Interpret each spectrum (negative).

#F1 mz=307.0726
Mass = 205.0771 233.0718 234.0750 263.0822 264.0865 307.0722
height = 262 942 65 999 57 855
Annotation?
[M-H]- of C17H12N2O4, probably Flazin, O=C(O)c1cc2c([nH]c3ccccc32)c(-c2ccc(CO)o2)n1. Likely class: Harmala alkaloids. Estimated probability 0.74. Retention time: 9.8 min. Collision energy 30.
Ranked candidates for C17H12N2O4 [M-H]-: Flazin, O=C(O)c1cc2c([nH]c3ccccc32)c(-c2ccc(CO)o2)n1, p=0.74; something else, p=0.26
Assigned peaks: m/z 307.0722 precursor; m/z 263.0822 C16H11N2O2-; m/z 233.0718 C15H9N2O-; m/z 205.0771 C14H9N2-

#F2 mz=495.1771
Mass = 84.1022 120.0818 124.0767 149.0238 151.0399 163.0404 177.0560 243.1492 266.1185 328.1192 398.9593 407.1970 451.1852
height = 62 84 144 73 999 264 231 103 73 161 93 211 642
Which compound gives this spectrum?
Candidate ion formulas, none certain: C18H31N4O10S- 0.18. Retention time: 9.5 min. Collision energy 30.

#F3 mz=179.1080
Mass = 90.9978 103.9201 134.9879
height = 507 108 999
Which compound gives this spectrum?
Best ion formula, uncertain: C11H15O2-. This ion alone may not settle the call. Much of the strong signal is not assigned to this ion. Retention time: 10.0 min. Collision energy 30.

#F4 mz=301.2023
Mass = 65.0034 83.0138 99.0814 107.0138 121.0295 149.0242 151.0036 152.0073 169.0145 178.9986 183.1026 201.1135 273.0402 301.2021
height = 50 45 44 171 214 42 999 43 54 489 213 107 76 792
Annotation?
Best ion formula, uncertain: C16H29O5-. The spectrum may be mixed. Retention time: 9.7 min. Collision energy 30.

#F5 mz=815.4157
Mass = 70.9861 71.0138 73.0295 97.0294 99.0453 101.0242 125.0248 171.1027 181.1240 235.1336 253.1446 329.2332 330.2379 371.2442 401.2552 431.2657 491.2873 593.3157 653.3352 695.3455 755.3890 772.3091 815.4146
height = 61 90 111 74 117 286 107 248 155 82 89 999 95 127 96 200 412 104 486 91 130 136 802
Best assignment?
Not annotated. Retention time: 9.6 min. Collision energy 30.

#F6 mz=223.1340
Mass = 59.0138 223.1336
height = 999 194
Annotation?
C13H19O3-; most likely C13H20O3 as [M-H]-. No structure assigned. Estimated probability 0.75. Retention time: 9.2 min. Collision energy 30.
Assigned peaks: m/z 223.1336 precursor; m/z 59.0138 C2H3O2-

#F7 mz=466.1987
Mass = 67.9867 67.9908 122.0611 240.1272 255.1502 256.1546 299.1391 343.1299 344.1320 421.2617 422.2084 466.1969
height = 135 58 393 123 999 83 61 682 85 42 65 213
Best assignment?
Candidate ion formulas, none certain: C25H28N3O6- 0.70. The first would be C25H29N3O6 as [M-H]-. If C25H28N3O6-: fragment formulas: 422.2084 C24H28N3O4-, 343.1299 C18H19N2O5-, 299.1391 C17H19N2O3-, 255.1502 C16H19N2O-, 122.0611 C7H8NO-. Retention time: 10.0 min. Collision energy 30.

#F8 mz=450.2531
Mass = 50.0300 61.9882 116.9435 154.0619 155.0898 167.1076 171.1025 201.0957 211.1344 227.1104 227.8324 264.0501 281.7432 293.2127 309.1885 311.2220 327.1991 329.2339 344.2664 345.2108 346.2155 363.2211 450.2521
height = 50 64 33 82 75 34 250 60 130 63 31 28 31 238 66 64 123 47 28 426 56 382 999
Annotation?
Candidate ion formulas, none certain: C21H40NO7S- 0.57. If C21H40NO7S-: fragment formulas: 363.2211 C18H35O5S-, 345.2108 C18H33O4S-, 329.2339 C18H33O5-, 327.1991 C18H31O3S-, 311.2220 C18H31O4-, 309.1885 C18H29O2S-, 293.2127 C18H29O3-, 227.1104 C12H19O2S-, 211.1344 C12H19O3-, 201.0957 C10H17O2S-, 171.1025 C9H15O3-, 167.1076 C10H15O2-, 155.0898 C9H15S-. Retention time: 9.4 min. Collision energy 30.

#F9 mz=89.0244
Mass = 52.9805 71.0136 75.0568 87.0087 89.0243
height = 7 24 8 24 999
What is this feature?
[M-H]- of C3H6O3; a weak lead is Dihydroxyacetone, O=C(CO)CO or something close to it. Retention time: 9.9 min. Collision energy 30.

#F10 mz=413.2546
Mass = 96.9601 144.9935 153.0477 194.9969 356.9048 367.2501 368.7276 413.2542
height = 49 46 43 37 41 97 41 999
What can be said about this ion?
Ion formula C22H37O7-; adduct and structure open. Retention time: 9.8 min. Collision energy 30.

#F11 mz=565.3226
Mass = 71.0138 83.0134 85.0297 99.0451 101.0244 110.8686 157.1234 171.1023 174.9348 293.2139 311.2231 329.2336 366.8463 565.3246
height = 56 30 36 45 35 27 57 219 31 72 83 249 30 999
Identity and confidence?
Ion formula C27H49O12-; adduct and structure open. This scan alone may not settle the call. Estimated probability 0.96. Retention time: 9.9 min. Collision energy 30.
Assigned peaks: m/z 565.3246 precursor; m/z 329.2336 C18H33O5-; m/z 311.2231 C18H31O4-; m/z 171.1023 C9H15O3-; m/z 157.1234 C9H17O2-; m/z 101.0244 C4H5O3-; m/z 99.0451 C5H7O2-; m/z 85.0297 C4H5O2-; m/z 83.0134 C4H3O2-; m/z 71.0138 C3H3O2-

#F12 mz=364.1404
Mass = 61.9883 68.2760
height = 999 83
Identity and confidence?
Best ion formula, uncertain: C18H22NO7-. This scan alone may not settle the call. Estimated probability 0.87. Retention time: 9.3 min. Collision energy 30.

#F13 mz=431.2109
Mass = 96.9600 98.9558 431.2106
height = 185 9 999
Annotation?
Best ion formula, uncertain: C21H35O7S-. Estimated probability 0.82. Retention time: 9.3 min. Collision energy 30.
Assigned peaks: m/z 431.2106 precursor; m/z 96.9600 HO4S-

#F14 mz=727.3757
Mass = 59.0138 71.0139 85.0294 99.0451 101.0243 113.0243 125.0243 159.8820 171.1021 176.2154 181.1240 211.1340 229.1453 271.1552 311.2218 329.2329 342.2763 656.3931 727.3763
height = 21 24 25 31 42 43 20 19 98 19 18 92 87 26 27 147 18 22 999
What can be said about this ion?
Candidate ion formulas, none certain: C33H59O17- 0.85. If C33H59O17-: fragments: 329.2329 C18H33O5-, 311.2218 C18H31O4-, 271.1552 C14H23O5-, 229.1453 C12H21O4-, 211.1340 C12H19O3-, 181.1240 C11H17O2-, 171.1021 C9H15O3-, 125.0243 C6H5O3-, 113.0243 C5H5O3-, 101.0243 C4H5O3-, 99.0451 C5H7O2-, 85.0294 C4H5O2-, 71.0139 C3H3O2-, 59.0138 C2H3O2-. Retention time: 9.3 min. Collision energy 30.

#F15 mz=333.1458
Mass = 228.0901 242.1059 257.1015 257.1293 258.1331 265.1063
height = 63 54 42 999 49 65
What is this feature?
Best ion formula, uncertain: C17H21N2O5-. This ion alone may not settle the call. Estimated probability 0.77. Retention time: 8.9 min. Collision energy 30.
Assigned peaks: m/z 257.1293 C15H17N2O2-

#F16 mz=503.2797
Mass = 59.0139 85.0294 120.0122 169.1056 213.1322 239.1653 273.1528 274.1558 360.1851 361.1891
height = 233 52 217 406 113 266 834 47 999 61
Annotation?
No annotation. Retention time: 9.2 min. Collision energy 30.

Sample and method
Acquired on: Thermo Scientific Q Exactive Plus
